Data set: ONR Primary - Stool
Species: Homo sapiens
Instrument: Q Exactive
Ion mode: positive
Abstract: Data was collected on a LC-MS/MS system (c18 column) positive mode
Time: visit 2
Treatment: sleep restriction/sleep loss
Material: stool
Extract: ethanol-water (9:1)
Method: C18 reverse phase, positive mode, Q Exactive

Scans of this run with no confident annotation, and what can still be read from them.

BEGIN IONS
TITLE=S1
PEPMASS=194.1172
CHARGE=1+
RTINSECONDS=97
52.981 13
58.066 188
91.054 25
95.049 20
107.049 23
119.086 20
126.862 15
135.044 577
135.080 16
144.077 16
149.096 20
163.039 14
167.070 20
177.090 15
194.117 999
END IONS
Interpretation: C11H16NO2+; most likely C11H16NO2 as [M]+. No structure assigned. Confidence 0.87.
Assigned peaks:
  194.117 C11H16NO2+ precursor
  135.044 C8H7O2+ (C3H9N lost)
  91.054 C7H7+
  58.066 C3H8N+
Possible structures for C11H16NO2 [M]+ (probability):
  0.52 (4-carboxyphenyl)methyl-trimethylazanium, C[N+](C)(C)Cc1ccc(C(=O)O)cc1
  0.06 (3-carboxyphenyl)methyl-trimethylazanium, C[N+](C)(C)Cc1cccc(C(=O)O)c1
  0.42 other

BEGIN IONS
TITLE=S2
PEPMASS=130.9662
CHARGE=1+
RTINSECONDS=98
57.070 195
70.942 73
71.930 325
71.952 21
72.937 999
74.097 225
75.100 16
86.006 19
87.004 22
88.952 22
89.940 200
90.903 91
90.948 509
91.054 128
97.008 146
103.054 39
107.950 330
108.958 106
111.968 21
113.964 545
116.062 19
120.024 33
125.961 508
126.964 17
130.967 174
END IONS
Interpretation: Reads as inorganic or metal-containing ion. Confidence 0.80.

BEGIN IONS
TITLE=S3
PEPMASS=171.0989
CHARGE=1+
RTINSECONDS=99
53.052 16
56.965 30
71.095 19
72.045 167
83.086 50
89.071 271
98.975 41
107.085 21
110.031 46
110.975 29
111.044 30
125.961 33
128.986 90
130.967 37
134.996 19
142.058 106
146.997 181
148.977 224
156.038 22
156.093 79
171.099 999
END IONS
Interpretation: Low-mass fragments fit 111.044 C6H7O2+.

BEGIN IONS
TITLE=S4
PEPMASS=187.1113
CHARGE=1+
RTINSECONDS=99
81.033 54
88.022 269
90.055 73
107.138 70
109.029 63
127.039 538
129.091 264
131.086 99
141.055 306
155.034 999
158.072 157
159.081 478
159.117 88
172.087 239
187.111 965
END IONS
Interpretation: Best ion formula, uncertain: C13H15O+. Much of the strong signal is not assigned to this ion.

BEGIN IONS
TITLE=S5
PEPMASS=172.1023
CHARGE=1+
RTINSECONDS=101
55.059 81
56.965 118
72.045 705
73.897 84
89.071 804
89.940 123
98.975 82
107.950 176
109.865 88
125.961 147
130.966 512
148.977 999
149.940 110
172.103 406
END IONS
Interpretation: Unknown.

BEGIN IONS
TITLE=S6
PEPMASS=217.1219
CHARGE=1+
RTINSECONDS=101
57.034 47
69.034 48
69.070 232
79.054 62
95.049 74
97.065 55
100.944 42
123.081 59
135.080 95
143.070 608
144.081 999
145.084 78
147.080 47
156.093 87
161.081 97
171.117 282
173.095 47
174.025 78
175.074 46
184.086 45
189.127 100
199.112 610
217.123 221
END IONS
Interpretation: Composition C14H17O2+; not identified further. Much of the strong signal is not assigned to this ion.

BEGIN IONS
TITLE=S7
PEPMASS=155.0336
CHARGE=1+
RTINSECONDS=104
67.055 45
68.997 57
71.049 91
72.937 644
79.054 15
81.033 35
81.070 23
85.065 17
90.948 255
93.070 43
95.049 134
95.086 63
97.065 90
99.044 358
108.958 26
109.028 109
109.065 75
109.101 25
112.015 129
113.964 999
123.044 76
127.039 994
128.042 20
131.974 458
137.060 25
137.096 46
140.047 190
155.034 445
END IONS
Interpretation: C7H7O4+; most likely C7H6O4 as [M+H]+. No structure assigned. Much of the strong signal is not assigned to this ion.

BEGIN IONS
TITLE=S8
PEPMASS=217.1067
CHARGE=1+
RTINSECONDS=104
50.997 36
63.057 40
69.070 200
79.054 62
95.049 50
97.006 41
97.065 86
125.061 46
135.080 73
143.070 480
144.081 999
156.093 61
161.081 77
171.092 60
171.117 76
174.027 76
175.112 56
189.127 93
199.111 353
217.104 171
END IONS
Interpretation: Best ion formula, uncertain: C10H17O5+. Another ion of the same compound would help confirm this. Much of the strong signal is not assigned to this ion.

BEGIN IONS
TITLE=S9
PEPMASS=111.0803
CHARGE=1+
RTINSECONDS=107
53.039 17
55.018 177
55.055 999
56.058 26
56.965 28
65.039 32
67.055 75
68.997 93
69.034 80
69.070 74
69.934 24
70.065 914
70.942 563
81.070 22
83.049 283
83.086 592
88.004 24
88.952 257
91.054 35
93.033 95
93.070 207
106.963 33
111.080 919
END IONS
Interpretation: Mass differences fit H2O to 93.070, CO to 83.086, C2H4 to 83.049, C4H8 to 55.018. Low-mass fragments fit 93.070 C7H9+, 83.086 C6H11+, 83.049 C5H7O+, 70.065 C4H8N+, 69.070 C5H9+, 69.034 C4H5O+, 67.055 C5H7+, 55.055 C4H7+, 55.018 C3H3O+. Commonly read as 70.065 (proline immonium), though other structures fit.

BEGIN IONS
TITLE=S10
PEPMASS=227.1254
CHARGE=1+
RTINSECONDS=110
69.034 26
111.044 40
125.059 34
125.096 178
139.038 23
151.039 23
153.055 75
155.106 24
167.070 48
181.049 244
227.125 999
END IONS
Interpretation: Low-mass fragments fit 153.055 C8H9O3+.

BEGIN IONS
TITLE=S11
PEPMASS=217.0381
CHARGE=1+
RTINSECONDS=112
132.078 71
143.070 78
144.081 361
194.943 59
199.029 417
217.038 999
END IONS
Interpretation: Mass differences fit H2O to 199.029. Low-mass fragments fit 143.070 C7H11O3+.

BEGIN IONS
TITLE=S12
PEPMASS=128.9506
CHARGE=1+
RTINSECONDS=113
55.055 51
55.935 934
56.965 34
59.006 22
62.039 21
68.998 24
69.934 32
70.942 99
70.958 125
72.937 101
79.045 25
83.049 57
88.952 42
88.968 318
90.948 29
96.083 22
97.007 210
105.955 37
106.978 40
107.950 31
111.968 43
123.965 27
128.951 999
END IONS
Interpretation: Reads as inorganic or metal-containing ion. Confidence 0.80.

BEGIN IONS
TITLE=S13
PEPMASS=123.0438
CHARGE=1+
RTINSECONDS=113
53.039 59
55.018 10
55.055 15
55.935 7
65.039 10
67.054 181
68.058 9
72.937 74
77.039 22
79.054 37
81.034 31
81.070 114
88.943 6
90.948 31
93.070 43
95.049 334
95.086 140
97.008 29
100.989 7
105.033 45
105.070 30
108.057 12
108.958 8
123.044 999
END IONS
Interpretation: C7H7O2+; most likely C7H6O2 as [M+H]+. No structure assigned. Confidence 0.71.
Assigned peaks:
  123.044 C7H7O2+ precursor
  105.033 C7H5O+ (H2O lost)
  95.049 C6H7O+ (CO lost)
  81.034 C5H5O+ (C2H2O lost)
  79.054 C6H7+ (CO2 lost)
  77.039 C6H5+ (CH2O2 lost)
  67.054 C5H7+ (C2O2 lost)
  53.039 C4H5+ (C3H2O2 lost)

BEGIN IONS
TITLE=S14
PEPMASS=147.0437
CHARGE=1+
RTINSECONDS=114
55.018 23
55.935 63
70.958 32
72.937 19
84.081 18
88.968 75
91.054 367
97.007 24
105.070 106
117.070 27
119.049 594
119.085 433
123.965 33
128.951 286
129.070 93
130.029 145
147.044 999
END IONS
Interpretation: Composition C9H7O2+; not identified further. Possibly formed in the source.

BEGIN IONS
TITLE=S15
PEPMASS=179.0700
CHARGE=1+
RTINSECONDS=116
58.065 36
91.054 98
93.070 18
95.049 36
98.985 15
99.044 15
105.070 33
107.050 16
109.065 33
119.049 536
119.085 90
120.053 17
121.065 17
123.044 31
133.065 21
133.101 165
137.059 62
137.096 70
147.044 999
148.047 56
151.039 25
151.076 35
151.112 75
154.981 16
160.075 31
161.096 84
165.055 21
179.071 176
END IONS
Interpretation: Tentatively Methyl 4-hydroxycinnamate, COC(=O)C=Cc1ccc(O)cc1 or a related isomer (C10H10O3, [M+H]+). Confidence 0.53.
Assigned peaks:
  179.071 C10H11O3+ precursor
  147.044 C9H7O2+ (CH4O lost)
  137.059 C8H9O2+ (C2H2O lost)
  119.049 C8H7O+ (C2H4O2 lost)
  91.054 C7H7+ (C3H4O3 lost)
Possible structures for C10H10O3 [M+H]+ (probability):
  0.39 Methyl 4-hydroxycinnamate, COC(=O)C=Cc1ccc(O)cc1
  0.07 Coniferyl aldehyde, COc1cc(C=CC=O)ccc1O
  0.54 other

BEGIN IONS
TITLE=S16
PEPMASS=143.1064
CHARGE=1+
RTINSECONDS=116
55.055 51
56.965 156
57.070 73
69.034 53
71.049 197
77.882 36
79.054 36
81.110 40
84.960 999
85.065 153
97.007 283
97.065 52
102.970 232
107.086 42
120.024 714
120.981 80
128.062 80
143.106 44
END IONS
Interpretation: Composition C8H15O2+; not identified further. Much of the strong signal is not assigned to this ion.

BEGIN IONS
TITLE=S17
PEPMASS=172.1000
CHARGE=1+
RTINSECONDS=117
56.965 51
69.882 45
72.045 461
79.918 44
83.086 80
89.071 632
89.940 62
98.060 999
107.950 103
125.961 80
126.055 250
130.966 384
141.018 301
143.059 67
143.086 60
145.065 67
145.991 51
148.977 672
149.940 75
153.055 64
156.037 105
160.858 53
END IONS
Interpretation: Low-mass fragments fit 143.086 C11H11+.

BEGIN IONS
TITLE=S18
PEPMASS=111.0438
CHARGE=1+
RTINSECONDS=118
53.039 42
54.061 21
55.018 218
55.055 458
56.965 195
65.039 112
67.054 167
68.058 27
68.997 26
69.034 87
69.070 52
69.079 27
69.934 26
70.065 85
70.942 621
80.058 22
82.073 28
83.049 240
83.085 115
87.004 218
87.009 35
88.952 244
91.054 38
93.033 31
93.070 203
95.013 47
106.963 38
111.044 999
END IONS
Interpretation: Mass differences fit CO to 83.049, C2H2O to 69.034, CO2 to 67.054, CH2O2 to 65.039. Low-mass fragments fit 95.013 C5H3O2+, 83.049 C5H7O+, 69.034 C4H5O+, 67.054 C5H7+, 65.039 C5H5+, 55.055 C4H7+, 55.018 C3H3O+, 53.039 C4H5+.

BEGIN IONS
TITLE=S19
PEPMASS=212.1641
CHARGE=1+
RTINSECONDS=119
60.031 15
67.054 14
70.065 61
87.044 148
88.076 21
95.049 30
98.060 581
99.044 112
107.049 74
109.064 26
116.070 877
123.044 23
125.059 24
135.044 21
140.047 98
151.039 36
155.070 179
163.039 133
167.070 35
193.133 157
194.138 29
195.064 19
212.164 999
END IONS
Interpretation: C12H22NO2+; most likely C12H21NO2 as [M+H]+. No structure assigned. Confidence 0.77.
Assigned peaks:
  212.164 C12H22NO2+ precursor
  116.070 C5H10NO2+ (C7H12 lost)
  107.049 C7H7O+
  99.044 C5H7O2+
  98.060 C5H8NO+
  87.044 C4H7O2+
  70.065 C4H8N+
Possible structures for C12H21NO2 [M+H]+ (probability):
  0.14 4-[2-(cyclohexen-1-yl)ethylamino]butanoic acid, O=C(O)CCCNCCC1=CCCCC1
  0.86 other
